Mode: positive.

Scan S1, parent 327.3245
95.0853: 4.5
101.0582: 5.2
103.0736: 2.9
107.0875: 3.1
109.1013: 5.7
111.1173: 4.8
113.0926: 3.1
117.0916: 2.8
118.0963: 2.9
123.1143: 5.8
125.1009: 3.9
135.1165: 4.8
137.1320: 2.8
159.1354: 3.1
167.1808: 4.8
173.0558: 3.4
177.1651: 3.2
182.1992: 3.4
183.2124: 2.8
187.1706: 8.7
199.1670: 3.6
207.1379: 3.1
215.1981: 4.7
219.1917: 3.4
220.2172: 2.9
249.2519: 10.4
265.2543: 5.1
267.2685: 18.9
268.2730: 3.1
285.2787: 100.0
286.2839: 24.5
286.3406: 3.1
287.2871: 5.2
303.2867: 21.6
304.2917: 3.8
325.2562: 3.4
Losses from the precursor: C3H6 to 285.2787. Peaks explained: 285.2787 C18H37O2+, 267.2685 C18H35O+, 123.1143 C9H15+, 111.1173 C8H15+, 109.1013 C8H13+, 101.0582 C5H9O2+. Likely formula C21H42O2 ([M+H]+, ion C21H43O2+). Likely class: Fatty Acyls. Retention 1.3 min.
Chance of each structure for C21H42O2 [M+H]+: propan-2-yl octadecanoate, CCCCCCCCCCCCCCCCCC(=O)OC(C)C: 10% | propyl octadecanoate, CCCCCCCCCCCCCCCCCC(=O)OCCC: 5% | propan-2-yl 7-methyl-2-(3-methylhexyl)decanoate, CCCC(C)CCCCC(CCC(C)CCC)C(=O)OC(C)C: 3% | not listed: 82%

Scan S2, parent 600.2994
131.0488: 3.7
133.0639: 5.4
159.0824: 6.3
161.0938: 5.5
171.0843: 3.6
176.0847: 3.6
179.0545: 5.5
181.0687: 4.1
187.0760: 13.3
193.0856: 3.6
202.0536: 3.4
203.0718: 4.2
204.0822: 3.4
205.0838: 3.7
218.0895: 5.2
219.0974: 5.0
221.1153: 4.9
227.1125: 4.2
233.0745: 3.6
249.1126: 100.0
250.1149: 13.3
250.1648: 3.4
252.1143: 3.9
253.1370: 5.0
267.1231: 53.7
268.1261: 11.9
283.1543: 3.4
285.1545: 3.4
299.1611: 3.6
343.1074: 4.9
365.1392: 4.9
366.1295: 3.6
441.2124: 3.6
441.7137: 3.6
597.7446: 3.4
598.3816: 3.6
Best ion formula, uncertain: C29H46NO12+. This scan alone may not settle the call. Retention 2.7 min.

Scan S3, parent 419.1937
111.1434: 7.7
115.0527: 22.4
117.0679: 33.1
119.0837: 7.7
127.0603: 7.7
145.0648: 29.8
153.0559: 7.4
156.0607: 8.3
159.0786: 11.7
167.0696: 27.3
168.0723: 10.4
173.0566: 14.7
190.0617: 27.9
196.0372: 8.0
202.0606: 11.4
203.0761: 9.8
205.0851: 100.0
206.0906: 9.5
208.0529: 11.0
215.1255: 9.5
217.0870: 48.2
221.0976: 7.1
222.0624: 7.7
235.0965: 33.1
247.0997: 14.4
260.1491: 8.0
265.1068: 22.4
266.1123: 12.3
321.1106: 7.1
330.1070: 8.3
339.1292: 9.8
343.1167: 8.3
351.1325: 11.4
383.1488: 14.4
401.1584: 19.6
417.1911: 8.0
Likely metal adduct ion. Retention 2.9 min.

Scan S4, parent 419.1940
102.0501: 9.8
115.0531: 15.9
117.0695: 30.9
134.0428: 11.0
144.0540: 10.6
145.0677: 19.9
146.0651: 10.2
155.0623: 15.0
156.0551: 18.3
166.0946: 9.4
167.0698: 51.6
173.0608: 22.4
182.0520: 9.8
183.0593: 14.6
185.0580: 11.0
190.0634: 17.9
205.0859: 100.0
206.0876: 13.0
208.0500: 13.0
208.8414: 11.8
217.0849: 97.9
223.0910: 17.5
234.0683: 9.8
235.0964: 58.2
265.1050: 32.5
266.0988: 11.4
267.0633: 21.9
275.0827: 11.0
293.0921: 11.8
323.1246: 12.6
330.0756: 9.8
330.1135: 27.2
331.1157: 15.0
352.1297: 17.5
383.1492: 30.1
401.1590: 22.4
Likely metal adduct ion. Retention 3.6 min.

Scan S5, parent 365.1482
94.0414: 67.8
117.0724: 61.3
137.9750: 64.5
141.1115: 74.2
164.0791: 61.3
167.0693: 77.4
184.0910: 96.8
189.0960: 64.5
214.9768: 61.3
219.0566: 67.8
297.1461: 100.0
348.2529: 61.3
Best ion formula, uncertain: C19H22N2NaO4+. This ion alone may not settle the call. Retention 4.4 min.

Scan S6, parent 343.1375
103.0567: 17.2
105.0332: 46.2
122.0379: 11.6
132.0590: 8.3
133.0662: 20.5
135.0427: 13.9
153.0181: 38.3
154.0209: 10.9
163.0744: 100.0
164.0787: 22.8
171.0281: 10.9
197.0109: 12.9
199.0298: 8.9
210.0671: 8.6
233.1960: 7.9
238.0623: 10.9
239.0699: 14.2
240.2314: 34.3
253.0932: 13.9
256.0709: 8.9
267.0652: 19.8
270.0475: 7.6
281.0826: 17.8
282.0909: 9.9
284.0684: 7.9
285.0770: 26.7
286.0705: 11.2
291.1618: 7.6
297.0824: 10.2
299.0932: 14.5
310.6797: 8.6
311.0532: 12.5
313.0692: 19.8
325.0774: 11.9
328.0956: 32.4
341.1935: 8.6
Losses from the precursor: C6H12O6 to 163.0744. Best ion formula, uncertain: C16H23O8+. This ion alone may not settle the call. Retention 4.7 min.

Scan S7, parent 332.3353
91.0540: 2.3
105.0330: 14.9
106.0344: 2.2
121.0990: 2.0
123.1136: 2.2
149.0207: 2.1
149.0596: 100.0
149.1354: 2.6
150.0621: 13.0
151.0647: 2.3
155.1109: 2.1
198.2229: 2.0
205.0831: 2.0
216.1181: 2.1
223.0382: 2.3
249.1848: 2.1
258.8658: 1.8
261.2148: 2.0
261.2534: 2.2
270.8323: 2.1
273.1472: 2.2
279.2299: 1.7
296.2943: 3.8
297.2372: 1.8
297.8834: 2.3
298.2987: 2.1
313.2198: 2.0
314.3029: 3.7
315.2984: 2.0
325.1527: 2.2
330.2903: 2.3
Best ion formula, uncertain: C23H42N+. Some main peaks are unassigned, so the spectrum may be mixed. Retention 5.4 min.

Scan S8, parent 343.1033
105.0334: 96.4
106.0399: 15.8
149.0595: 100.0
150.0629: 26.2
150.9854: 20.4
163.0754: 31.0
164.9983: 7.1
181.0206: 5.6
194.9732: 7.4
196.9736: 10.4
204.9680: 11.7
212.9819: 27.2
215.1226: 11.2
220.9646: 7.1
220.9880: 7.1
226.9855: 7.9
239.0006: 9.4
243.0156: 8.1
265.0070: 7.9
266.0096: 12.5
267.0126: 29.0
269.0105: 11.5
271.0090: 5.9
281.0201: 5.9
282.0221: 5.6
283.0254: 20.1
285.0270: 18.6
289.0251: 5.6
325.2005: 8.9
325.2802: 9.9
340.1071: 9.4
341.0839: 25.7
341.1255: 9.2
Reads as calcium adduct ion (CaC18H23O2S+). Retention 5.4 min.

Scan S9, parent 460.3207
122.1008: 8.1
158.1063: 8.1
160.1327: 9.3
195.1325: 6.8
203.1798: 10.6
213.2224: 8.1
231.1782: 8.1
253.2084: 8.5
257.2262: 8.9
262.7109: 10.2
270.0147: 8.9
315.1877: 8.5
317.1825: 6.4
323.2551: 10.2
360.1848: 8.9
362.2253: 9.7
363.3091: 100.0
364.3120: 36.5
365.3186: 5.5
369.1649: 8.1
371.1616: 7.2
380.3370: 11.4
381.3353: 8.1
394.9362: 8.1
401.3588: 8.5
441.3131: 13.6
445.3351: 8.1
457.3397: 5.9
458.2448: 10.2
Best ion formula, uncertain: C22H47NNaO7+. This ion alone may not settle the call. Retention 6.4 min.

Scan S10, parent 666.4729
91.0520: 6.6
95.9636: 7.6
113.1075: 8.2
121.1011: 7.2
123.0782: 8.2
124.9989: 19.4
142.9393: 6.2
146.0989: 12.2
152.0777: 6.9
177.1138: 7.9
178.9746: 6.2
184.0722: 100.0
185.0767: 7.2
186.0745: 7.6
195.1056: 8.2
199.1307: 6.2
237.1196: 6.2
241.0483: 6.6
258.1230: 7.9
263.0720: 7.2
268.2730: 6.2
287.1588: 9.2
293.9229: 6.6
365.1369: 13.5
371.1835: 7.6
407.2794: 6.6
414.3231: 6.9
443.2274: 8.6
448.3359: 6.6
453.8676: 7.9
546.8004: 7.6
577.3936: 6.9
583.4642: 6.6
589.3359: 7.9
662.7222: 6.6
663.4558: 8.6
Best ion formula, uncertain: C34H69NO9P+. This scan alone may not settle the call. Retention 6.4 min.

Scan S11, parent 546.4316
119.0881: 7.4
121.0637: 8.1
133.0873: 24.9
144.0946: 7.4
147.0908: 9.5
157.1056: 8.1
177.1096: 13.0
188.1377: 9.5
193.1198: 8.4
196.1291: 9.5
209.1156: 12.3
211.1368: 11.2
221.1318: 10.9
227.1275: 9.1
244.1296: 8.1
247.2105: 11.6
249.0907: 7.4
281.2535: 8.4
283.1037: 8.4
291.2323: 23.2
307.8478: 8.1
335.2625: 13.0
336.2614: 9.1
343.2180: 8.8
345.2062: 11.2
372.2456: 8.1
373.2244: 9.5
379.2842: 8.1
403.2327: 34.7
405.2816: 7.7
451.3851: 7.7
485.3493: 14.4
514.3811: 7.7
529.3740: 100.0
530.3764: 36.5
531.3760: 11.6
Best ion formula, uncertain: C30H60NO7+. This scan alone may not settle the call. Retention 6.5 min.

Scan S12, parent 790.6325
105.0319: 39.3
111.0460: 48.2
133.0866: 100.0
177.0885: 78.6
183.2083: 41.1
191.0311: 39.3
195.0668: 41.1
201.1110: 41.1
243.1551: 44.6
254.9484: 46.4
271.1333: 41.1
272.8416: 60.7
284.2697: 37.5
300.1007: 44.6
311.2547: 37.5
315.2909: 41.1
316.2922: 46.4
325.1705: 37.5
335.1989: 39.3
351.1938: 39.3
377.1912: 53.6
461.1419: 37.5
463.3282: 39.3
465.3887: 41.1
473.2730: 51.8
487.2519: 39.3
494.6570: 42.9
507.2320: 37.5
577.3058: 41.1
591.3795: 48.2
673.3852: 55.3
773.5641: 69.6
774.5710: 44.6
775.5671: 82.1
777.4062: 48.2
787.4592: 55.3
Fragment formulas: 243.1551 C13H23O4+, 177.0885 C11H13O2+. Best ion formula, uncertain: C44H89NO8P+. Retention 6.7 min.

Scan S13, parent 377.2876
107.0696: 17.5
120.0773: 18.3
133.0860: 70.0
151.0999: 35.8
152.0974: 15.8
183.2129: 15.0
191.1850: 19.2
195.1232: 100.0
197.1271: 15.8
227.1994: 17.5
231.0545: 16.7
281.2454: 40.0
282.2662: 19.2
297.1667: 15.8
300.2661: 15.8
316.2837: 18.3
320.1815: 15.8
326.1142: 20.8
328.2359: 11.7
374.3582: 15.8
Peaks explained: 281.2454 C18H33O2+, 227.1994 C14H27O2+, 195.1232 C8H19O5+, 133.0860 C6H13O3+, 107.0696 C4H11O3+. Best ion formula, uncertain: C20H41O6+. Retention 6.9 min.
Chance of each structure for C20H40O6 [M+H]+: 2-[2-[2-(2-hydroxyethoxy)ethoxy]ethoxy]ethyl dodecanoate, CCCCCCCCCCCC(=O)OCCOCCOCCOCCO: 35% | not listed: 65%

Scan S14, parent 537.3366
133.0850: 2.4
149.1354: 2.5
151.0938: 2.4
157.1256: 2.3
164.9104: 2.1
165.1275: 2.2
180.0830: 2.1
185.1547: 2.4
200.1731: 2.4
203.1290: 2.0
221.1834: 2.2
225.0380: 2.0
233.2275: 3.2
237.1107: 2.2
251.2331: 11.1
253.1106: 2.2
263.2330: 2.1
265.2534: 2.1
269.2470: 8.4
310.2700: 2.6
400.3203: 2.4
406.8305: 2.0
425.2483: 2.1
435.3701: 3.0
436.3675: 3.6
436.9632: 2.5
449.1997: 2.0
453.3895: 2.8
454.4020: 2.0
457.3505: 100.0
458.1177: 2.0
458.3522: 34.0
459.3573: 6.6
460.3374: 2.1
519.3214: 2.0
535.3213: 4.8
Peaks explained: 269.2470 C17H33O2+, 251.2331 C17H31O+. Best ion formula, uncertain: C29H49N2O5S+. Retention 7.5 min.
Chance of each structure for C29H48N2O5S [M+H]+: CCCCCCCCCCCCCCCCCCC1CC(=O)N(c2ccc(NS(C)(=O)=O)c(O)c2)C1=O: 20% | not listed: 80%

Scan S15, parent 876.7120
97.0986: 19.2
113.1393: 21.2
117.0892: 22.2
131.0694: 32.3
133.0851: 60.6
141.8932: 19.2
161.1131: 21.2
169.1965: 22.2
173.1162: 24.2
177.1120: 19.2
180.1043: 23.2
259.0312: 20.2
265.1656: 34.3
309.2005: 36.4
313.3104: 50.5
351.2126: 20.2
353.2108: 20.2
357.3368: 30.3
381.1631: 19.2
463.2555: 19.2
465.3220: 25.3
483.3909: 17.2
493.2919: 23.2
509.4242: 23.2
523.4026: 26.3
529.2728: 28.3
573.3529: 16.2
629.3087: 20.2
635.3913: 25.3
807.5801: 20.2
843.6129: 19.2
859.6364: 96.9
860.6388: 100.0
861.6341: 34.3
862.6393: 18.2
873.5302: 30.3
Best ion formula, uncertain: C56H94NO6+. This scan alone may not settle the call. Retention 7.8 min.

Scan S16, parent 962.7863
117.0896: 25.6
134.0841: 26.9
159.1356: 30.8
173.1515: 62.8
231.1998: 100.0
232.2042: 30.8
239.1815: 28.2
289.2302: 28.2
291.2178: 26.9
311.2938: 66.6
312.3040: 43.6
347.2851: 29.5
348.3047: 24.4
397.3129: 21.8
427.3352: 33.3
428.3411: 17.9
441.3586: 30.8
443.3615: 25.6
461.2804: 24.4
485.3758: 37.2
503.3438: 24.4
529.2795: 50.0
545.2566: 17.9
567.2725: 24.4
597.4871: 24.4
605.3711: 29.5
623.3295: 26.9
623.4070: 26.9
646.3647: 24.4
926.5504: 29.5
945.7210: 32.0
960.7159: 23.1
Best ion formula, uncertain: C54H108NO12+. This ion alone may not settle the call. Retention 8.0 min.

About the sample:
Sample origin: Homo sapiens
Instrument: maXis
Preparation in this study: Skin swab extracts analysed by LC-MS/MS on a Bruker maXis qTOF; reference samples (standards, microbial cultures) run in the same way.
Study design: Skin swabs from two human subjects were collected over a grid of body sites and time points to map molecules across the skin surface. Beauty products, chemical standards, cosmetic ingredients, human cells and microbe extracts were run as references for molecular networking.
This injection: material: skin swab
Study: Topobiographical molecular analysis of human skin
